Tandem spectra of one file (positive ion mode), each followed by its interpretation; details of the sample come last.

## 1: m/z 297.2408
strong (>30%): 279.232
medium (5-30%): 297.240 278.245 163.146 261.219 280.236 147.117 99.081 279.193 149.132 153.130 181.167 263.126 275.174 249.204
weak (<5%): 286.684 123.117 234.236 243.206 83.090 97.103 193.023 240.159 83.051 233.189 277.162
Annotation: Likely formula C18H32O3 ([M+H]+, ion C18H33O3+). Elutes at 8.3 min.
Peaks:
  m/z 297.240 C18H33O3+ (precursor)
  m/z 279.232 C18H31O2+ loss of H2O
  m/z 261.219 C18H29O+ loss of 2 H2O
  m/z 149.132 C11H17+ loss of C7H16O3
  m/z 147.117 C11H15+ loss of C7H18O3
  m/z 123.117 C9H15+ loss of C9H18O3
  m/z 99.081 C6H11O+ loss of C12H22O2

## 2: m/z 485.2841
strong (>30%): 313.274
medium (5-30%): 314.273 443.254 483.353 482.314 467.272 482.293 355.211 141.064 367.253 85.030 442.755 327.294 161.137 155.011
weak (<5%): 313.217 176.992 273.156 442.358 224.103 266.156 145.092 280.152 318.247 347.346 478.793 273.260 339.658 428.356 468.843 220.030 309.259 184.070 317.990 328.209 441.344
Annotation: Likely the lipid LPG 16:0 (C22H45O9P, [M+H]+). Elutes at 8.1 min.
Peaks:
  m/z 467.272 C22H44O8P+ loss of H2O
  m/z 355.211 C19H31O6+ loss of C3H15O3P
  m/z 313.274 C19H37O3+ loss of C3H9O6P

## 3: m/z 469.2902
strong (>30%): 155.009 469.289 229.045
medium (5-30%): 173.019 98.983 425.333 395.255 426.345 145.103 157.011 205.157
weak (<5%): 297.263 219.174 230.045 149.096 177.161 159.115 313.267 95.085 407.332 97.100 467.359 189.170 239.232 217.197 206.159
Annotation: A weak lead: LPG O-16:1, C22H45O8P, [M+H]+. Elutes at 8.3 min.
Peaks:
  m/z 469.289 C22H46O8P+ (precursor)
  m/z 395.255 C19H40O6P+ loss of C3H6O2
  m/z 229.045 C6H14O7P+
  m/z 219.174 C15H23O+
  m/z 205.157 C14H21O+
  m/z 173.019 C3H10O6P+
  m/z 155.009 C3H8O5P+
  m/z 149.096 C10H13O+
  m/z 98.983 H4O4P+

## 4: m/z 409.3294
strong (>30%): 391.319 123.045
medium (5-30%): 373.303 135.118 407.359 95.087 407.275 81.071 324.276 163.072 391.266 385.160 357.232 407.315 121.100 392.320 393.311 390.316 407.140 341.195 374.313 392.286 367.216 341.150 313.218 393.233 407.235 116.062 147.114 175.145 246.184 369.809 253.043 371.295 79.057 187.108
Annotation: Best ion formula, uncertain: C25H45O4+. Elutes at 8.4 min.

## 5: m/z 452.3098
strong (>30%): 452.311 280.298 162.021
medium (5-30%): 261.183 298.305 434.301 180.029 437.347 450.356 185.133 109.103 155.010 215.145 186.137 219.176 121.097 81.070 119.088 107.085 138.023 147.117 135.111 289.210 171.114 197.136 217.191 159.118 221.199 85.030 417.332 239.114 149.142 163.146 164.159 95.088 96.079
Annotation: Best ion formula, uncertain: C22H47NO6P+. This scan alone may not settle the call. Elutes at 8.3 min.

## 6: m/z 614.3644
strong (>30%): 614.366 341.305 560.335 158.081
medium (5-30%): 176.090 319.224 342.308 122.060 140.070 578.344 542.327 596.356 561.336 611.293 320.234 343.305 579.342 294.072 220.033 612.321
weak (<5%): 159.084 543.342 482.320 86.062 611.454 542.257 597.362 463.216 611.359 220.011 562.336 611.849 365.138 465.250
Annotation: Neutral losses: H2O to 596.356, 2 H2O to 578.344, 3 H2O to 560.335. Candidate ion formulas, none certain: C33H53NNaO8+ (score 0.31, explains 88%). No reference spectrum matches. Elutes at 8.3 min.

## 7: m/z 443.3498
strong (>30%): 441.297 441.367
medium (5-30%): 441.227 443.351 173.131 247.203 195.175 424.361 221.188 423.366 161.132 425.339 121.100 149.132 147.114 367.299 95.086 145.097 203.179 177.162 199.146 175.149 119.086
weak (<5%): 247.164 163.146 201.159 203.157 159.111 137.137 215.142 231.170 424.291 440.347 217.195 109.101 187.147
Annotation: Best ion formula, uncertain: C29H47O3+. This scan alone may not settle the call. Much of the strong signal is not assigned to this ion. Elutes at 8.2 min.

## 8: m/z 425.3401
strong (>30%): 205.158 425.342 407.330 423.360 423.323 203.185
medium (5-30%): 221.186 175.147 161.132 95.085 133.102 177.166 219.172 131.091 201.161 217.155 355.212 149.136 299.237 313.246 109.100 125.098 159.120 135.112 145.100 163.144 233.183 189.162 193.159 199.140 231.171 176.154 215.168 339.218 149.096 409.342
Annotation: Best ion formula, uncertain: C29H45O2+. Elutes at 8.2 min.

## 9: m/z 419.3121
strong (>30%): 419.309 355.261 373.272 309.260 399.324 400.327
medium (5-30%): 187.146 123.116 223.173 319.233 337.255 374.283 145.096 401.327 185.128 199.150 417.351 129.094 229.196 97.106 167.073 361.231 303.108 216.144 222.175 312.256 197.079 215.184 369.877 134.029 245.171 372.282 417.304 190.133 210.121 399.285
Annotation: Best ion formula, uncertain: C26H43O4+. Elutes at 8.3 min.

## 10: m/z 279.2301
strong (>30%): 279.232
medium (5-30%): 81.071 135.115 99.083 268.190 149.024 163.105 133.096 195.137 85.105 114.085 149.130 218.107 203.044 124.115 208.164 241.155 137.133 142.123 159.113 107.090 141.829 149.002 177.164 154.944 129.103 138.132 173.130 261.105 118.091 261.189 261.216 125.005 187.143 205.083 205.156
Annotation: By mass alone: 137.133 C10H17+. No confident formula. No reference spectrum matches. Elutes at 8.4 min.

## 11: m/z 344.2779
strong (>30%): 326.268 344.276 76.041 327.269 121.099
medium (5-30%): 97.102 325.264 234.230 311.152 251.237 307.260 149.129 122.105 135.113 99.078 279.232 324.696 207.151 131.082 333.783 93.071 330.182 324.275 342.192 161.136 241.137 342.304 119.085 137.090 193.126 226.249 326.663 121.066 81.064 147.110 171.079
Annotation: Ion formula C19H38NO4+; adduct and structure open. Elutes at 8.4 min.

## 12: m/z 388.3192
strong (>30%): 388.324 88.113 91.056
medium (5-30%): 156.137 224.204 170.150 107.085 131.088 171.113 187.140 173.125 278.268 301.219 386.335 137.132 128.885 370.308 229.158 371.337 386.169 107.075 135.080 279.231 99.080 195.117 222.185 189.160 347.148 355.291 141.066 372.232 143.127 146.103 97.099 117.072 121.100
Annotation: Neutral losses: H2O to 370.308. By mass alone: 137.132 C10H17+, 88.113 C5H14N+. No confident formula. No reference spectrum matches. Elutes at 8.2 min.

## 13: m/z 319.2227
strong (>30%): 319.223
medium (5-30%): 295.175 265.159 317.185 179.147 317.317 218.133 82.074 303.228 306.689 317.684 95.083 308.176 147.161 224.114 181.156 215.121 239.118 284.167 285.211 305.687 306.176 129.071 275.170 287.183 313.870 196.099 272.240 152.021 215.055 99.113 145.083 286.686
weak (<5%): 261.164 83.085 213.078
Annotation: Best ion formula, uncertain: C20H31O3+. This scan alone may not settle the call. Elutes at 8.4 min.

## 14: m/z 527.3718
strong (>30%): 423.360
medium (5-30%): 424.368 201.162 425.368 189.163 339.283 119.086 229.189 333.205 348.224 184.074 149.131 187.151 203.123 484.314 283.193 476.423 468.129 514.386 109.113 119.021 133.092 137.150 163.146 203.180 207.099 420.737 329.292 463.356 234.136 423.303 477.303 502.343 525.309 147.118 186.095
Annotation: Best ion formula, uncertain: C33H51O5+. Elutes at 8.2 min.
Peaks:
  m/z 463.356 C32H47O2+ loss of CH2O2 + H2O
  m/z 423.360 C30H47O+ loss of C3H4O4
  m/z 423.303 C32H39+ loss of CH12O5
  m/z 333.205 C20H29O4+ loss of C13H22O
  m/z 207.099 C12H15O3+
  m/z 203.180 C15H23+
  m/z 201.162 C15H21+
  m/z 189.163 C14H21+
  m/z 149.131 C11H17+
  m/z 147.118 C11H15+
  m/z 119.086 C9H11+

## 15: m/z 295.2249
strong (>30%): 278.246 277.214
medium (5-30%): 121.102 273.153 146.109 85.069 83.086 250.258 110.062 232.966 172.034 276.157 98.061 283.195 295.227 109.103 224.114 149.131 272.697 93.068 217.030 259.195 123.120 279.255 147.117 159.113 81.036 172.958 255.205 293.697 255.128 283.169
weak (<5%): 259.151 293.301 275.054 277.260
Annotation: Best ion formula, uncertain: C18H31O3+. Much of the strong signal is not assigned to this ion. Elutes at 8.2 min.

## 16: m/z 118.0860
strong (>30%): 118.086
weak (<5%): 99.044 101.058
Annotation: Best ion formula, uncertain: C5H12NO2+. Elutes at 8.2 min.

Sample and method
Species: Mus musculus
Instrument: maXis
Study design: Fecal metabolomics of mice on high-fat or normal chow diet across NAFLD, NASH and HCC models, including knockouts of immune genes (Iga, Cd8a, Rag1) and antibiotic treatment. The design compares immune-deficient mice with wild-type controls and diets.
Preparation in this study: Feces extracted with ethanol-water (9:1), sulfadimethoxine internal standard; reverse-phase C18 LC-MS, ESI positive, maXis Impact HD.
Time: 2 months
Antibiotics: none
Strain: C57Bl/6
Material: feces
Treatment: normal chow diet
Extract: ethanol-water (9:1)
Method: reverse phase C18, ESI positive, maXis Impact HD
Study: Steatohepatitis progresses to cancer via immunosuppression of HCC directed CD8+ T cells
